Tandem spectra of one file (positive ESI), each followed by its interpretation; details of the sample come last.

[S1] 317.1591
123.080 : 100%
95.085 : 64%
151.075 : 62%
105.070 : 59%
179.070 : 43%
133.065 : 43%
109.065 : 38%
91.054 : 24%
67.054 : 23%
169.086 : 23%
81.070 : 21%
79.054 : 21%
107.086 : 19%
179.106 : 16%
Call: C15H25O7+; most likely C15H24O7 as [M+H]+. No structure assigned. RT = 45 s Collision energy 50.
Fragment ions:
  67.054 = C5H7+
  79.054 = C6H7+
  81.070 = C6H9+
  91.054 = C7H7+
  95.085 = C7H11+
  105.070 = C8H9+
  107.086 = C8H11+
  109.065 = C7H9O+
  123.080 = C8H11O+
  133.065 = C9H9O+
  151.075 = C9H11O2+
  169.086 = C9H13O3+
  179.106 = C11H15O2+

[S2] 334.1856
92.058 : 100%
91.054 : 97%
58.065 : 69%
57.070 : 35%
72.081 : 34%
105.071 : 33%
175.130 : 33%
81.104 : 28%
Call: Ion formula C15H28NO7+; adduct and structure open. Another ion of the same compound would help confirm this. The spectrum may be mixed. RT = 47 s Collision energy 50.
Fragment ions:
  57.070 = C4H9+
  91.054 = C7H7+
  105.071 = C8H9+

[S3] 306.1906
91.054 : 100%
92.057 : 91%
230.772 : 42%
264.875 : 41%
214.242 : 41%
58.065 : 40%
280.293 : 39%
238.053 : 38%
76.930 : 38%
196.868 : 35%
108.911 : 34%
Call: [M+H]+ of C14H27NO6; a weak lead is amiprilose, CN(C)CCCOC1C(C(O)CO)OC2OC(C)(C)OC21 or something close to it. Some main peaks are unassigned, so the spectrum may be mixed. RT = 46 s Collision energy 50.

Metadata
Sample origin: Escherichia coli
MS platform: Thermo Orbitrap Exploris 240
Time: 0 h
Material: culture supernatant
Strain: clinical isolate
Dose: 4x MIC
Dataset: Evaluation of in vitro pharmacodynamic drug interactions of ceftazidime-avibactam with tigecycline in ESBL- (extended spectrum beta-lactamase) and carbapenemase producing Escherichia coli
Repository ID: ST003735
